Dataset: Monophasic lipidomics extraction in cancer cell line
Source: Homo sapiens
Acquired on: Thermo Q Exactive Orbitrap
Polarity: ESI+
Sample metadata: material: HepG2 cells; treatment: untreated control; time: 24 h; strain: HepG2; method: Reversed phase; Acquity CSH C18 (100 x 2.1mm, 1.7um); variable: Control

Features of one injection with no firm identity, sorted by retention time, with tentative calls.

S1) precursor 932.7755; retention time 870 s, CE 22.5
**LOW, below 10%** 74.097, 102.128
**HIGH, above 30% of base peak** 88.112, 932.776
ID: The ion is C59H104NaO6+. The selected precursor is its M+1 isotope peak. The spectrum may be mixed.

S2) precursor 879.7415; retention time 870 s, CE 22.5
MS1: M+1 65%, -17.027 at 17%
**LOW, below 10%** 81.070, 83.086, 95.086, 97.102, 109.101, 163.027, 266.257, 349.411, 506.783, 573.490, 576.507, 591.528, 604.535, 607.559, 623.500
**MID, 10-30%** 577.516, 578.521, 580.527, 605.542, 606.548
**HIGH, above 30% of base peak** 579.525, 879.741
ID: Best ion formula, uncertain: C57H99O6+. This scan alone may not settle the call.

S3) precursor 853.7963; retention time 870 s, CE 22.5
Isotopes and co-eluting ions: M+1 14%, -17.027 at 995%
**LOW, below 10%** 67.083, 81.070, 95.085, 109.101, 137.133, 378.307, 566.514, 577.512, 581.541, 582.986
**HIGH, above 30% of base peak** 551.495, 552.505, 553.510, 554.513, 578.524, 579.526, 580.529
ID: The ion is C52H105N2O6+. This ion alone may not settle the call.

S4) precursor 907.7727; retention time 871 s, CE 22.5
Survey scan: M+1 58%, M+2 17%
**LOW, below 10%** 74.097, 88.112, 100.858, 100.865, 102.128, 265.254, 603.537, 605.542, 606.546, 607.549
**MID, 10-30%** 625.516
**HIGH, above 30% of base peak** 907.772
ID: Best ion formula, uncertain: C57H104NaO6+.

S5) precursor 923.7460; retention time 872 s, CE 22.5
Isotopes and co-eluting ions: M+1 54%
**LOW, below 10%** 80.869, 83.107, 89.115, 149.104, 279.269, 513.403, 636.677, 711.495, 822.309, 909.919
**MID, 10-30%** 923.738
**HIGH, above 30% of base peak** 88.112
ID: The ion is C57H104KO6+. This ion alone may not settle the call. Much of the strong signal is not assigned to this ion.

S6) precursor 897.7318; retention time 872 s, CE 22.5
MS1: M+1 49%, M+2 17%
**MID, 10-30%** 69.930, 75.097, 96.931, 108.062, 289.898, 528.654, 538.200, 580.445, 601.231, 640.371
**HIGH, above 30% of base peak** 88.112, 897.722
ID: The ion is C55H102KO6+. This ion alone may not settle the call. Much of the strong signal is not assigned to this ion.

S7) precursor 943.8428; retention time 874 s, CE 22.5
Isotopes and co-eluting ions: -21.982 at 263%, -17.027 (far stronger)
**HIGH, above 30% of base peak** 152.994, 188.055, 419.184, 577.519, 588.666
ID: Best ion formula, uncertain: C59H111N2O6+. This ion alone may not settle the call.

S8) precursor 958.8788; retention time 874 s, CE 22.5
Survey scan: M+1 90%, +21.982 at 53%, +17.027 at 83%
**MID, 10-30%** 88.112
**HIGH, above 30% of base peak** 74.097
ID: Best ion formula, uncertain: C61H116NO6+.

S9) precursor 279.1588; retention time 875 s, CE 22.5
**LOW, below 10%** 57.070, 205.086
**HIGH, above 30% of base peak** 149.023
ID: C16H23O4+; most likely C16H22O4 as [M+H]+. No structure assigned. Class: Benzene and substituted derivatives.
Candidates for C16H22O4 [M+H]+, with the chance of each: 0.44 Dibutyl phthalate, CCCCOC(=O)c1ccccc1C(=O)OCCCC | 0.09 Diisobutyl phthalate, CC(C)COC(=O)c1ccccc1C(=O)OCC(C)C | 0.06 Butyl isobutyl phthalate, CCCCOC(=O)c1ccccc1C(=O)OCC(C)C | 0.06 Octyl hydrogen phthalate, CCCCCCCCOC(=O)c1ccccc1C(=O)O | 0.35 something else
Assigned peaks: m/z 149.023 C8H5O3+

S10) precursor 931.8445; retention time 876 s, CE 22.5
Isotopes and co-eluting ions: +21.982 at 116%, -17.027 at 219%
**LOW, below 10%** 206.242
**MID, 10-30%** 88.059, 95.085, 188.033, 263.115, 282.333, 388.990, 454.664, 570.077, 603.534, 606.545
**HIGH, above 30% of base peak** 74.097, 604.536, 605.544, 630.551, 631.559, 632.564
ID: Best ion formula, uncertain: C58H111N2O6+. This ion alone may not settle the call.
Assigned peaks: m/z 632.564 C40H74NO4+ | m/z 631.559 C36H75N2O6+ | m/z 605.544 C34H73N2O6+ | m/z 603.534 C39H71O4+ | m/z 263.115 C14H17NO4+• | m/z 188.033 C10H6NO3+ | m/z 95.085 C7H11+ | m/z 74.097 C4H12N+

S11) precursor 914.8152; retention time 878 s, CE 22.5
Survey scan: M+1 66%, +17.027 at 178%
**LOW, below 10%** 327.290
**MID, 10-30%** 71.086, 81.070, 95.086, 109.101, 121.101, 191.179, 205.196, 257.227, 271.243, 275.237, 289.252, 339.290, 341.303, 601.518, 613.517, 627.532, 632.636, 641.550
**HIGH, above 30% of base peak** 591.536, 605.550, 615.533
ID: The ion is C58H108NO6+. Class: Glycerolipids. This scan alone may not settle the call.
Assigned peaks: m/z 641.550 C42H73O4+ | m/z 632.636 C42H82NO2+ | m/z 627.532 C41H71O4+ | m/z 615.533 C40H71O4+ | m/z 613.517 C40H69O4+ | m/z 605.550 C39H73O4+ | m/z 601.518 C39H69O4+ | m/z 591.536 C38H71O4+ | m/z 341.303 C21H41O3+ | m/z 339.290 C21H39O3+ | m/z 327.290 C20H39O3+ | m/z 289.252 C20H33O+ | m/z 275.237 C19H31O+ | m/z 271.243 C20H31+ | m/z 257.227 C19H29+ | m/z 205.196 C15H25+ | m/z 191.179 C14H23+ | m/z 121.101 C9H13+ | m/z 109.101 C8H13+ | m/z 95.086 C7H11+ | m/z 81.070 C6H9+ | m/z 71.086 C5H11+

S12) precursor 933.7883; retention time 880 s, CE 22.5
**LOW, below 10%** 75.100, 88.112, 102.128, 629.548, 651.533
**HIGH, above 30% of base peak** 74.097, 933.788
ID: The ion is C59H106NaO6+. This scan alone may not settle the call. The spectrum may be mixed.

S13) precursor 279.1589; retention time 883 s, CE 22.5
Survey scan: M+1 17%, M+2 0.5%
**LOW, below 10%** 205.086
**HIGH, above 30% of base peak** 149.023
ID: C16H23O4+; most likely C16H22O4 as [M+H]+. No structure assigned. Class: Benzene and substituted derivatives.
Candidates for C16H22O4 [M+H]+, with the chance of each: 0.44 Dibutyl phthalate, CCCCOC(=O)c1ccccc1C(=O)OCCCC | 0.09 Diisobutyl phthalate, CC(C)COC(=O)c1ccccc1C(=O)OCC(C)C | 0.06 Butyl isobutyl phthalate, CCCCOC(=O)c1ccccc1C(=O)OCC(C)C | 0.05 Octyl hydrogen phthalate, CCCCCCCCOC(=O)c1ccccc1C(=O)O | 0.36 something else
Assigned peaks: m/z 149.023 C8H5O3+

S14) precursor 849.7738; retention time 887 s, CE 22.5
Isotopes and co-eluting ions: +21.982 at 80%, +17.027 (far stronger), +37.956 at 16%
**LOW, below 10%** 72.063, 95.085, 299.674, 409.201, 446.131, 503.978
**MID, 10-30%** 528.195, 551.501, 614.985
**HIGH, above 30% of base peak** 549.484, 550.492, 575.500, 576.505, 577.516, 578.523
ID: Best ion formula, uncertain: C53H102NO6+.

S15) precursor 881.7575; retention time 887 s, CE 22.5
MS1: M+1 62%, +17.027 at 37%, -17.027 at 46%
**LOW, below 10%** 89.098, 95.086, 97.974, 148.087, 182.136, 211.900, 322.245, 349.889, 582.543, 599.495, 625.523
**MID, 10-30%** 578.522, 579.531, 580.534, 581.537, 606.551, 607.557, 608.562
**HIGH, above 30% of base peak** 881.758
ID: The ion is C55H102NaO6+. This ion alone may not settle the call.

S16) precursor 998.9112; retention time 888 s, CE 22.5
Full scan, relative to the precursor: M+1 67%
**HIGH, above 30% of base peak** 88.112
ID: Best ion formula, uncertain: C64H120NO6+.

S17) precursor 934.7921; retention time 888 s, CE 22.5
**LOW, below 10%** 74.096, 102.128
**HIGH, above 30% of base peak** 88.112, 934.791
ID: The ion is C59H106NaO6+. The selected precursor is its M+1 isotope peak. The spectrum may be mixed.

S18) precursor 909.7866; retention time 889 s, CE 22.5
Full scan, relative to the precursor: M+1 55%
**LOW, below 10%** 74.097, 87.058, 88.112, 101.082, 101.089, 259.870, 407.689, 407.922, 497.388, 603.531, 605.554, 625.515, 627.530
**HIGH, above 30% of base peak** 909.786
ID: The ion is C57H106NaO6+. This scan alone may not settle the call.

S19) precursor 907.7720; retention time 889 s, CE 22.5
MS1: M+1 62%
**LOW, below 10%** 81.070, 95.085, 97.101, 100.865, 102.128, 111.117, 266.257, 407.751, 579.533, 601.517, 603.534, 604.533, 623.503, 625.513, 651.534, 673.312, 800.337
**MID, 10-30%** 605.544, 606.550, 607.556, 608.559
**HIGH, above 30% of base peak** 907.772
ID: The ion is C57H104NaO6+.

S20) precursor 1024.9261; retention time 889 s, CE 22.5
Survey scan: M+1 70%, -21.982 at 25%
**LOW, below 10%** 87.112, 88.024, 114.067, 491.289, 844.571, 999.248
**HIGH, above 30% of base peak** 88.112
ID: Best ion formula, uncertain: C66H122NO6+.

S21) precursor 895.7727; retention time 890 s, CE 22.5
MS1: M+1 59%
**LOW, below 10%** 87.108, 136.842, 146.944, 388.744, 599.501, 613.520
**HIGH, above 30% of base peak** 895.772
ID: The ion is C56H104NaO6+. This ion alone may not settle the call.

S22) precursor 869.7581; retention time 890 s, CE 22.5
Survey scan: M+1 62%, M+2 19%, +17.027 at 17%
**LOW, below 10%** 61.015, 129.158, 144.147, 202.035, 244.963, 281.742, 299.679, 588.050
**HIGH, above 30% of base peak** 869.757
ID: The ion is C54H102NaO6+. This ion alone may not settle the call.
